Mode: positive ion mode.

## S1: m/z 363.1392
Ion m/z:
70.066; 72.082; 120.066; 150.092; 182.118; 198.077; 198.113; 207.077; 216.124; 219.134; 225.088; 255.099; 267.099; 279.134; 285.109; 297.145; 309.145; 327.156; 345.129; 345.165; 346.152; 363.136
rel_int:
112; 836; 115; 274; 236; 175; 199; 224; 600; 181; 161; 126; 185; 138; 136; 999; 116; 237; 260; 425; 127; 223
Likely formula C14H22N2O9 ([M+H]+, ion C14H23N2O9+). This scan alone may not settle the call. Confidence 0.78. Eluted at 161 s.

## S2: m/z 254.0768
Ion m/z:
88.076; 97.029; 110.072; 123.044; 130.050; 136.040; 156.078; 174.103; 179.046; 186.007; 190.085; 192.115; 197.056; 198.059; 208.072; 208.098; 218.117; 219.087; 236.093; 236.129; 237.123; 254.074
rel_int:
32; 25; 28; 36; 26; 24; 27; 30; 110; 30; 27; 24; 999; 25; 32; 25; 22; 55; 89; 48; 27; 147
Precursor loses C2H5NO2 to 179.046. Formula candidates: C10H12N3O5+ (score 0.89, explains 62%). Top candidate: [M+H]+ of C10H11N3O5. Under C10H12N3O5+: assigned ions: 197.056 C8H9N2O4+, 179.046 C8H7N2O3+. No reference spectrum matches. Eluted at 167 s.

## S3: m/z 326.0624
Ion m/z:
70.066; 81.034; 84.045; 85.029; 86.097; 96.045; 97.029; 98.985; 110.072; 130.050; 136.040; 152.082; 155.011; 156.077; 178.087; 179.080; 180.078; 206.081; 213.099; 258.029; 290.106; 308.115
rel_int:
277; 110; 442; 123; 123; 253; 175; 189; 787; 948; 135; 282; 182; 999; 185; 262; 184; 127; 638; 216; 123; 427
By mass alone: 156.077 C6H10N3O2+, 130.050 C5H8NO3+, 110.072 C5H8N3+. Often a marker: 110.072 (histidine immonium); isomers are possible. No confident formula. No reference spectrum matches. Eluted at 167 s.

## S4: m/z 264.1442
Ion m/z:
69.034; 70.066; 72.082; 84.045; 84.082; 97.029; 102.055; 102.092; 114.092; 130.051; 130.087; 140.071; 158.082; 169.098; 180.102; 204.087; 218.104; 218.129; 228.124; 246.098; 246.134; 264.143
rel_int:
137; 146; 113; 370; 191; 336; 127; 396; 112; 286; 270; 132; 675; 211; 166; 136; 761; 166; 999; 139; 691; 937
Precursor loses H2O to 246.134, 2 H2O to 228.124, C2H6O to 218.104, C6H10O5 to 102.092. By mass alone: 158.082 C7H12NO3+, 102.092 C5H12NO+, 84.045 C4H6NO+. Often a marker: 84.045 (glutamate or glutamine fragment); isomers are possible. No confident formula. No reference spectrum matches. Eluted at 166 s.

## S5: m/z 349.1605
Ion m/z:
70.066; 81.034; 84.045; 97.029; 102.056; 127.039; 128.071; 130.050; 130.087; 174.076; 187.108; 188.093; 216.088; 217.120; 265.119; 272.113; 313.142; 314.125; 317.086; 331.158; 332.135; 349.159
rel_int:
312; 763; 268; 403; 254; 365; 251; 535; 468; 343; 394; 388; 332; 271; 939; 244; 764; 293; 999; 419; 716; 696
Precursor loses NH3 to 332.135, H2O + NH3 to 314.125, C5H8O4 to 217.120, C6H10O5 to 187.108. Likely formula C14H24N2O8 ([M+H]+, ion C14H25N2O8+). Confidence 0.85. Eluted at 164 s.

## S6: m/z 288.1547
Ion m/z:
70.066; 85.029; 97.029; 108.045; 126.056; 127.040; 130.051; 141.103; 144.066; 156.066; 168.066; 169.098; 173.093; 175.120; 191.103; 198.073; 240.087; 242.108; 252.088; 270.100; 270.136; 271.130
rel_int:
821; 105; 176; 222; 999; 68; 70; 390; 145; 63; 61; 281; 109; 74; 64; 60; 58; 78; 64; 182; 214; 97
Likely formula C12H21N3O5 ([M+H]+, ion C12H22N3O5+). Confidence 0.85. Eluted at 161 s.

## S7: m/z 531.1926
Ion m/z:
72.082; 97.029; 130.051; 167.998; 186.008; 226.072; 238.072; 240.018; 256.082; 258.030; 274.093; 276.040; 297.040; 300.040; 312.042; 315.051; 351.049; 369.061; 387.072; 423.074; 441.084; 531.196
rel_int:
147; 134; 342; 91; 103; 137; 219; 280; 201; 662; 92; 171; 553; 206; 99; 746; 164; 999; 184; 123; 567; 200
By mass alone: 130.051 C5H8NO3+, 97.029 C5H5O2+. No confident formula. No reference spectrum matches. Eluted at 163 s.

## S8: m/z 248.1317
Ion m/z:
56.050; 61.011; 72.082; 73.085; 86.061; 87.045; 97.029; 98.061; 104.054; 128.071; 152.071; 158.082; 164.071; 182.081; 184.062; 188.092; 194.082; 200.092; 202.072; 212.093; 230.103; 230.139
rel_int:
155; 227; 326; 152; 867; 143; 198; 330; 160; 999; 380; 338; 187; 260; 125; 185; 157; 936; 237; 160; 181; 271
By mass alone: 158.082 C7H12NO3+, 128.071 C6H10NO2+, 86.061 C4H8NO+. No confident formula. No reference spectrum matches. Eluted at 162 s.

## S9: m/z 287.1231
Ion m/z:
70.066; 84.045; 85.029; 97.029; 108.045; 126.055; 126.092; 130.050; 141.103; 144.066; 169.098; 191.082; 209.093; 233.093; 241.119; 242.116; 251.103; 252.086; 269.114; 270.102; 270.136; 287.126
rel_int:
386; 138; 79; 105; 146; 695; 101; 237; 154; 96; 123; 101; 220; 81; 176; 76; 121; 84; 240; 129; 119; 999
Precursor loses H2O to 269.114, 2 H2O to 251.103, CH2O2 to 241.119, C8H13NO5 to 84.045. Formula candidates: C12H19N2O6+ (score 0.82, explains 79%). Top candidate: [M+H]+ of C12H18N2O6. Under C12H19N2O6+: assigned ions: 126.055 C6H8NO2+, 70.066 C4H8N+. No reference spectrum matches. Eluted at 164 s.

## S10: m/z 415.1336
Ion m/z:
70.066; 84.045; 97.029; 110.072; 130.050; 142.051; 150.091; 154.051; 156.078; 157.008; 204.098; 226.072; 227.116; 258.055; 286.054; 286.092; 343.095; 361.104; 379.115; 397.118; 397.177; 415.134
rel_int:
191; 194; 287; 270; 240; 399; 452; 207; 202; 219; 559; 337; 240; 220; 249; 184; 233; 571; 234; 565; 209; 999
Precursor loses 2 H2O to 379.115, 3 H2O to 361.104, C5H7NO3 to 286.092. By mass alone: 142.051 C6H8NO3+, 110.072 C5H8N3+, 97.029 C5H5O2+. Often a marker: 110.072 (histidine immonium); isomers are possible. No confident formula. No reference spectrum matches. Eluted at 167 s.

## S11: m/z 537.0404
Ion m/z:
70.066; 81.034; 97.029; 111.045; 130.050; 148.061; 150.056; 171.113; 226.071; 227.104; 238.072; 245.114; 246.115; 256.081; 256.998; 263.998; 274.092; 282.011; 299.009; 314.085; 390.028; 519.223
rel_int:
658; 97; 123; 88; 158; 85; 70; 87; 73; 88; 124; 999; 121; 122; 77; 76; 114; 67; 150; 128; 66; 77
By mass alone: 130.050 C5H8NO3+, 97.029 C5H5O2+, 70.066 C4H8N+. Often a marker: 70.066 (proline immonium); isomers are possible. No confident formula. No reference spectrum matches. Eluted at 163 s.

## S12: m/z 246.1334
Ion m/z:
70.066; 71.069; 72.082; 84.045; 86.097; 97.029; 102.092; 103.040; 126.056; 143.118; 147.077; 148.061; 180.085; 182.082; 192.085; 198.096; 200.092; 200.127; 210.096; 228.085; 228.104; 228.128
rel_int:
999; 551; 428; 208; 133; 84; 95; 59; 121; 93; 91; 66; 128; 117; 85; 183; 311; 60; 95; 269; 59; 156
Precursor loses C2H6O to 200.092. Likely formula C11H19NO5 ([M+H]+, ion C11H20NO5+). Confidence 0.78. Eluted at 163 s.

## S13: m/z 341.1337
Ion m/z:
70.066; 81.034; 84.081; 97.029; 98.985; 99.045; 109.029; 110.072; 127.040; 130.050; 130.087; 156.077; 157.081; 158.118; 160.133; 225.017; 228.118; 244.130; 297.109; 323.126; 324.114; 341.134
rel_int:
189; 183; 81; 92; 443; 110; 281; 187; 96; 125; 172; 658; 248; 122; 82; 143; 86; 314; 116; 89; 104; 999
By mass alone: 156.077 C6H10N3O2+, 109.029 C6H5O2+, 70.066 C4H8N+. Often a marker: 70.066 (proline immonium); isomers are possible. No confident formula. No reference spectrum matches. Eluted at 167 s.

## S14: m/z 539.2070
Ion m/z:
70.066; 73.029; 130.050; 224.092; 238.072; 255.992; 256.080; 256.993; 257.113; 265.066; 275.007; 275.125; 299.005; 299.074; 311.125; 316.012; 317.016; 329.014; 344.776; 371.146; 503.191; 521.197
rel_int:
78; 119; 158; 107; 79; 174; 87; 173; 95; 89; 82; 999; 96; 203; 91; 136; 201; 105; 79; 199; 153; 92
By mass alone: 130.050 C5H8NO3+, 73.029 C3H5O2+, 70.066 C4H8N+. No confident formula. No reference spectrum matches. Eluted at 167 s.

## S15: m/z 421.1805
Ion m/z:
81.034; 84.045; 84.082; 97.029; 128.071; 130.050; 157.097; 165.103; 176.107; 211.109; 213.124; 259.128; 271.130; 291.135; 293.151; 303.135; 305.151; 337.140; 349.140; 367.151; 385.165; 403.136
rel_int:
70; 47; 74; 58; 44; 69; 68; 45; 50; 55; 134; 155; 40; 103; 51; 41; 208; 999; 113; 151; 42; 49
Precursor loses 3 H2O to 367.151, C6H10O5 to 259.128. Assigned ions: 367.151 C17H23N2O7+, 349.140 C17H21N2O6+, 337.140 C16H21N2O6+, 305.151 C16H21N2O4+, 291.135 C15H19N2O4+, 213.124 C10H17N2O3+. Likely formula C17H28N2O10 ([M+H]+, ion C17H29N2O10+). Confidence 0.83. Eluted at 163 s.

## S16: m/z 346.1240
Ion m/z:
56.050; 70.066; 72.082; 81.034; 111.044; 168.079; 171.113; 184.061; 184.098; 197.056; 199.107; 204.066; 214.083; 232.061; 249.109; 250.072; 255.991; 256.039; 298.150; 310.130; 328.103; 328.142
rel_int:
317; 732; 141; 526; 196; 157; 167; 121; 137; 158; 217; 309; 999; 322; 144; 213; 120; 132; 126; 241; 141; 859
Precursor loses C5H8O4 to 214.083. Tentative composition C13H20N3O8+. Confidence 0.51. Eluted at 167 s.
Candidates for C13H19N3O8 [M+H]+, with the chance of each: 3-(3-amino-3-carboxypropyl)uridine, NC(CCn1c(=O)ccn(C2OC(CO)C(O)C2O)c1=O)C(=O)O, p=12%; none of these, p=88%

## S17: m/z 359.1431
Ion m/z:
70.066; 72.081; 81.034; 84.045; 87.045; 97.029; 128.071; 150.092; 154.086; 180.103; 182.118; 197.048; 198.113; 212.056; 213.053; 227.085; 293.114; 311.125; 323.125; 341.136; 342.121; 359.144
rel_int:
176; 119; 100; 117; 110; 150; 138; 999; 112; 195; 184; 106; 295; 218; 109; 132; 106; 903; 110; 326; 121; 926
By mass alone: 150.092 C9H12NO+, 97.029 C5H5O2+, 70.066 C4H8N+. Often a marker: 70.066 (proline immonium); isomers are possible. No confident formula. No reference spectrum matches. Eluted at 162 s.

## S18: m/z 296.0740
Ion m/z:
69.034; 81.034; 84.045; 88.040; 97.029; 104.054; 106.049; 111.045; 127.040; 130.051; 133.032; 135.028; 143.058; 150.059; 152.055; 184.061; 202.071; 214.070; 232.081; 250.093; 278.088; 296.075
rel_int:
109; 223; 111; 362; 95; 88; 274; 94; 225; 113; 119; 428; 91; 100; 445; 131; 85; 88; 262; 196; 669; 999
Tentative composition C11H15NNaO7+. This ion alone may not settle the call. Eluted at 166 s.

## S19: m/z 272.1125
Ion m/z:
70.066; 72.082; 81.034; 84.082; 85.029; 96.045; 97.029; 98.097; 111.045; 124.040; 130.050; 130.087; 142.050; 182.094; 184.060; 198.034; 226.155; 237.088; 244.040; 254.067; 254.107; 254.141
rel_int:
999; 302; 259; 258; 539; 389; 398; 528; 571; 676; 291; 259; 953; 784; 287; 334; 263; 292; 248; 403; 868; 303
By mass alone: 142.050 C6H8NO3+, 124.040 C6H6NO2+, 70.066 C4H8N+. Often a marker: 70.066 (proline immonium); isomers are possible. No confident formula. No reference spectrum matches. Eluted at 163 s.

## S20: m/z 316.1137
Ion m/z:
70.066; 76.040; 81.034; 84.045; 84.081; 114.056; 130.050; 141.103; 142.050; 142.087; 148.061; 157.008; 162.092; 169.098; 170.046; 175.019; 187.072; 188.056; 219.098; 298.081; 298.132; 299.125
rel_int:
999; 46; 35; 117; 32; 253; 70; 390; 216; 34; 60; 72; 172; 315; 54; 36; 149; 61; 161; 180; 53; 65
Precursor loses C5H7NO3 to 187.072. Formula candidates: C12H18N3O7+ (score 0.88, explains 87%). Top candidate: [M+H]+ of C12H17N3O7. Under C12H18N3O7+: assigned ions: 169.098 C8H13N2O2+, 141.103 C7H13N2O+, 70.066 C4H8N+. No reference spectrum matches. Eluted at 164 s.

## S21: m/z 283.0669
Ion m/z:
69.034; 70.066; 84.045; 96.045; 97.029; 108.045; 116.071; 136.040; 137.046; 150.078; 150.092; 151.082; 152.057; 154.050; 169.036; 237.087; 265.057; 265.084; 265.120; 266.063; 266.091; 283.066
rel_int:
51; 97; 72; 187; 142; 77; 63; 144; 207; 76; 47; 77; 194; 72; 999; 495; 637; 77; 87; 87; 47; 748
Reads as calcium adduct ion (CaC10H17N3O2S+). Confidence 0.51. Eluted at 168 s.

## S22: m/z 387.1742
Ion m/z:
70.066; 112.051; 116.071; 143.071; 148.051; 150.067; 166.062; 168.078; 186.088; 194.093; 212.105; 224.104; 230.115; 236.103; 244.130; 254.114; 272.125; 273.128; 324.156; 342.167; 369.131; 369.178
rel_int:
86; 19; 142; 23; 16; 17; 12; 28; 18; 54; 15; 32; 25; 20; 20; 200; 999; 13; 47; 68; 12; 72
By mass alone: 116.071 C5H10NO2+, 70.066 C4H8N+. No confident formula. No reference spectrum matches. Eluted at 167 s.

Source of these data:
Source given for the study: cereal vinegar sediment (food)
MS platform: Q Exactive HF-X
Study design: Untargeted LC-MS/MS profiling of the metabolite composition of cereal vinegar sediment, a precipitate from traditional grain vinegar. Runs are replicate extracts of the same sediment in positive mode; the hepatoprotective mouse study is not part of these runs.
Sample metadata: material: cereal vinegar sediment; method: positive mode, HSS T3, Q Exactive HF-X; extract: 80% methanol
Title: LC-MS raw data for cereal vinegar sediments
